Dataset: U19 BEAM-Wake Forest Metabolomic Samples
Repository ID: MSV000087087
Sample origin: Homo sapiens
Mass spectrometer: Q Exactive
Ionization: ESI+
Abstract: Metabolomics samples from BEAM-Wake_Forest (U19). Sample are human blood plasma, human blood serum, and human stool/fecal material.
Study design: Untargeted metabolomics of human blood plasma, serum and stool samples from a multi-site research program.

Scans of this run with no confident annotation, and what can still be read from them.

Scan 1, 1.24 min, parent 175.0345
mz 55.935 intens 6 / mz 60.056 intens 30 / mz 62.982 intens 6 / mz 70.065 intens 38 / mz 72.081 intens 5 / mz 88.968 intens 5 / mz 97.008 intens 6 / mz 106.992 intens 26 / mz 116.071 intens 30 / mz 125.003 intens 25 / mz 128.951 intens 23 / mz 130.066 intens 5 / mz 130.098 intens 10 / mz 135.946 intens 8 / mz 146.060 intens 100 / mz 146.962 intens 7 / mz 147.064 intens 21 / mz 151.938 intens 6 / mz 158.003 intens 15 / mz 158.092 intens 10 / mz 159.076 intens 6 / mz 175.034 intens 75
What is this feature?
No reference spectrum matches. Formula: undetermined.

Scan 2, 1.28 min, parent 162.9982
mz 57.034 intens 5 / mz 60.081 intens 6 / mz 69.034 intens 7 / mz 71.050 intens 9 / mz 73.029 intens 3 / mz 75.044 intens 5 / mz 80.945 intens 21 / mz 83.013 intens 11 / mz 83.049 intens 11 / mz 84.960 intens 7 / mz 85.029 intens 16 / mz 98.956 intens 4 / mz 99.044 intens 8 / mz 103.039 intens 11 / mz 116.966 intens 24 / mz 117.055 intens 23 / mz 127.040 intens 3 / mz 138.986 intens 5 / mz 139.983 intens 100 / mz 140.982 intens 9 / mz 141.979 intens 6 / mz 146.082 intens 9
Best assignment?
Reads as inorganic or metal-containing ion. A better scan would help confirm this.

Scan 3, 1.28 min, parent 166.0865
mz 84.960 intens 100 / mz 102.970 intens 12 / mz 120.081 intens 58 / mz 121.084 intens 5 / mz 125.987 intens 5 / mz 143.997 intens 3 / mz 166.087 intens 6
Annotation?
[M+H]+ of C9H11NO2, probably Phenylalanine, NC(Cc1ccccc1)C(=O)O. Some main peaks are unassigned, so the spectrum may be mixed.

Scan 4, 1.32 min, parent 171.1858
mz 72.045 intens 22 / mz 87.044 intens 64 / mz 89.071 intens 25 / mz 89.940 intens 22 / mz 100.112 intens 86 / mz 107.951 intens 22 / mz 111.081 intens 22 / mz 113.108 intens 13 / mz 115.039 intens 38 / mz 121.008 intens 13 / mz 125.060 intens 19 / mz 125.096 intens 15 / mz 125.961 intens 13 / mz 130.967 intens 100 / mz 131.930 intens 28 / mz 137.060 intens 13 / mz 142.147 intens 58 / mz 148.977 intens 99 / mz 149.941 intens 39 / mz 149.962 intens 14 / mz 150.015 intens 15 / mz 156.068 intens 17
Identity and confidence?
Tentative composition C10H23N2+. A better scan would help confirm this. Some main peaks are unassigned, so the spectrum may be mixed.

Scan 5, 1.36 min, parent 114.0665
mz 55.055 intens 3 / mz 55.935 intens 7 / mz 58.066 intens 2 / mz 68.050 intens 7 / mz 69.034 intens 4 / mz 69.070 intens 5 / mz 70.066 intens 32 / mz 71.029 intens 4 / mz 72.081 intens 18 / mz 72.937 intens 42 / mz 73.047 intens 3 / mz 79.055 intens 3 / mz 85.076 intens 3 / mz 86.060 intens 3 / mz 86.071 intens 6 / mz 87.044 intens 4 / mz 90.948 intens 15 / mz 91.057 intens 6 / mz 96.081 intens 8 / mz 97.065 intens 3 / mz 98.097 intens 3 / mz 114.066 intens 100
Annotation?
Tentative composition C4H8N3O+.

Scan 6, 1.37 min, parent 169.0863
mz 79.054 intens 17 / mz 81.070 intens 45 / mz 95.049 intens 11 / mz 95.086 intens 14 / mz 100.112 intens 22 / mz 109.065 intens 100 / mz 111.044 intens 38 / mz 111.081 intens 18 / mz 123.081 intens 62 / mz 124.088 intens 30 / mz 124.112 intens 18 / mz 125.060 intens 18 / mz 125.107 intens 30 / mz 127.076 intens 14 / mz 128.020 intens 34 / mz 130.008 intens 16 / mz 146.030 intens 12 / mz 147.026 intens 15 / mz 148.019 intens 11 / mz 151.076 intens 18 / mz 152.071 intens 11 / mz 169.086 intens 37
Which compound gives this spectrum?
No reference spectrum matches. Formula: undetermined. Mass differences fit H2O to 151.076, CH2O2 to 123.081, C2H4O2 to 109.065, C2H2O3 to 95.086. Small ions: 151.076 C9H11O2+, 127.076 C7H11O2+, 125.060 C7H9O2+, 123.081 C8H11O+, 111.081 C7H11O+, 111.044 C6H7O2+, 109.065 C7H9O+, 95.086 C7H11+, 95.049 C6H7O+, 81.070 C6H9+, 79.054 C6H7+.

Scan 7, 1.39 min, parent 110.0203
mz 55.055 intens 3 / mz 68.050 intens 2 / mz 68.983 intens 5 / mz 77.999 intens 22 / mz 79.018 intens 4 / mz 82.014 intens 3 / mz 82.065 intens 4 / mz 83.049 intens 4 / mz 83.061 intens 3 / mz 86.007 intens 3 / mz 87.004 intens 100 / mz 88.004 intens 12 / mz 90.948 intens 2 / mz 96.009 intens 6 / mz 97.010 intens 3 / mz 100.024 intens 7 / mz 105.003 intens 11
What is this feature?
Likely magnesium adduct ion: MgC2H4N3O+.

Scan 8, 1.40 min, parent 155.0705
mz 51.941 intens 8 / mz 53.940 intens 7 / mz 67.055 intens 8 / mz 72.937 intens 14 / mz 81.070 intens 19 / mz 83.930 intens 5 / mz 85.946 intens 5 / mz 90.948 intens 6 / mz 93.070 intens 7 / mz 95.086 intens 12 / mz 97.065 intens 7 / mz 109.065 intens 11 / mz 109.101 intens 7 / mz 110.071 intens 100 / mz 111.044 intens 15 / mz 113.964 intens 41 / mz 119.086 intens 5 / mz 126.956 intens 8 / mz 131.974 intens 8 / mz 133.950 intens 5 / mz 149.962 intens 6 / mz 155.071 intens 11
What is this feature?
Composition C8H11O3+; not identified further. A better scan would help confirm this.

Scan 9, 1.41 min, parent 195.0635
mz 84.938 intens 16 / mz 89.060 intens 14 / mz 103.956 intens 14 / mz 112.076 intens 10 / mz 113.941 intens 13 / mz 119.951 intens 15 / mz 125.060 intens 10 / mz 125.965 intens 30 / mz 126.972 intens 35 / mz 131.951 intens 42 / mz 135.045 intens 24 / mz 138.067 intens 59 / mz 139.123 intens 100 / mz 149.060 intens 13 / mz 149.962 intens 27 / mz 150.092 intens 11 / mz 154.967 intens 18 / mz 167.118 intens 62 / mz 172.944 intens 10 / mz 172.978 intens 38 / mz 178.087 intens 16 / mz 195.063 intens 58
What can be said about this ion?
Composition C8H12NaO4+; not identified further. Another ion of the same compound would help confirm this.

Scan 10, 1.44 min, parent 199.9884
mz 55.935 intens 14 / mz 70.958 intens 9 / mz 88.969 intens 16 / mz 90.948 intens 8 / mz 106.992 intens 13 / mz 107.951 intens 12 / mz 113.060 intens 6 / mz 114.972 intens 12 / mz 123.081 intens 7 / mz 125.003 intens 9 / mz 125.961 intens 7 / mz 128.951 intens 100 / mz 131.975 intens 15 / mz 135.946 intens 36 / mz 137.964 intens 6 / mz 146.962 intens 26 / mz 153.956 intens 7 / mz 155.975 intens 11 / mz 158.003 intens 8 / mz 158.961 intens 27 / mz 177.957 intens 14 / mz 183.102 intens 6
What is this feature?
Reads as inorganic or metal-containing ion.

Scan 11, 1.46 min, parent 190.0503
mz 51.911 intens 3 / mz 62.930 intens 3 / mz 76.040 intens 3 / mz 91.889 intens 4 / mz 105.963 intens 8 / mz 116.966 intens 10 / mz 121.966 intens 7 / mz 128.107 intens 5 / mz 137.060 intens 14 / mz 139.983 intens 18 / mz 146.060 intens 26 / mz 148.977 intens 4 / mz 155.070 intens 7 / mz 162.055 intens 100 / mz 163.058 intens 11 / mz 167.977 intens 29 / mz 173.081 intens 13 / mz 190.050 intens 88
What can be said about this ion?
Likely Kynurenic acid, O=C(O)c1cc(=O)c2ccccc2[nH]1 or a close isomer (C10H7NO3, [M+H]+). Class: Quinolines and derivatives.
Structure candidates for C10H7NO3 [M+H]+, most likely first: Kynurenic acid, O=C(O)c1cc(=O)c2ccccc2[nH]1 37%; something else 63%
Peak assignments: m/z 146.060 C9H8NO+ (CO2 lost); m/z 162.055 C9H8NO2+ (CO lost); m/z 190.050 C10H8NO3+ precursor

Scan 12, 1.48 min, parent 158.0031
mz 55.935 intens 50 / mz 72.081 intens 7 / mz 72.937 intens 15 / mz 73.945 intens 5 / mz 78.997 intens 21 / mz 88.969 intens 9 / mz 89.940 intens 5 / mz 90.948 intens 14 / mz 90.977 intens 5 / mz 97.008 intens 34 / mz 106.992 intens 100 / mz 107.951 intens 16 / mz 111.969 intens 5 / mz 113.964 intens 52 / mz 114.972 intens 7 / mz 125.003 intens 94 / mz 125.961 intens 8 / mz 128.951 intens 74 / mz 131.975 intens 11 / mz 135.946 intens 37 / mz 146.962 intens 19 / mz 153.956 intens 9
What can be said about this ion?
Likely iron adduct ion: FeC5H10O2+. A better scan would help confirm this.

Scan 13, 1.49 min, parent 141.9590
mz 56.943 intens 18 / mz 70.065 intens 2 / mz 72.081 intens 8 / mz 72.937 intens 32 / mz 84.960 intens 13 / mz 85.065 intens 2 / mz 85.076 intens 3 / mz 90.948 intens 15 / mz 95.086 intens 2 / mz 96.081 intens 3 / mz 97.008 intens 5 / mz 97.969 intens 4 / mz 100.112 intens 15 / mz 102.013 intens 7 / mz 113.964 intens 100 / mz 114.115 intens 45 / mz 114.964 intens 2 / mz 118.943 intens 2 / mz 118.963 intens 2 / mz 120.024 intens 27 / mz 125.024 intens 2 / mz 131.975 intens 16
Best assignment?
Reads as inorganic or metal-containing ion.

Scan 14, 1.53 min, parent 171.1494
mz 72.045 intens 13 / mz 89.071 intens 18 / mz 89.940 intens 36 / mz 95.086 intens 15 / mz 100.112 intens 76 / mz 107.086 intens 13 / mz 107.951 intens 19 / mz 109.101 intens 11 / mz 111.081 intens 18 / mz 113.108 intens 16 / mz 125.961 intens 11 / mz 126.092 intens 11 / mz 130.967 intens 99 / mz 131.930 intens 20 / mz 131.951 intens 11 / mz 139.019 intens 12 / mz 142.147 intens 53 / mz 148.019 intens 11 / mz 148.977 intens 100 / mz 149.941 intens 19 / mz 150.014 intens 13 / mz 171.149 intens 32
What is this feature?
Ion C9H19N2O+, likely [M+H]+ of C9H18N2O; structure open. Some main peaks are unassigned, so the spectrum may be mixed.

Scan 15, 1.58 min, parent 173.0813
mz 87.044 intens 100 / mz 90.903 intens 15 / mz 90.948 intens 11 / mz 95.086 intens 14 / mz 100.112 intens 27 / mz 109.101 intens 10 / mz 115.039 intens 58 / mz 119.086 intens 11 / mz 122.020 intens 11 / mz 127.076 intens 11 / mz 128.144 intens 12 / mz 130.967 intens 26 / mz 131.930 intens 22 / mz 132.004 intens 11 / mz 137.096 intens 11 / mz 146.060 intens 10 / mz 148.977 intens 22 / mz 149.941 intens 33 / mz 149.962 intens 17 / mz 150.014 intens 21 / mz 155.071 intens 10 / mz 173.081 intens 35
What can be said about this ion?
Tentative composition C8H13O4+. Some main peaks are unassigned, so the spectrum may be mixed.
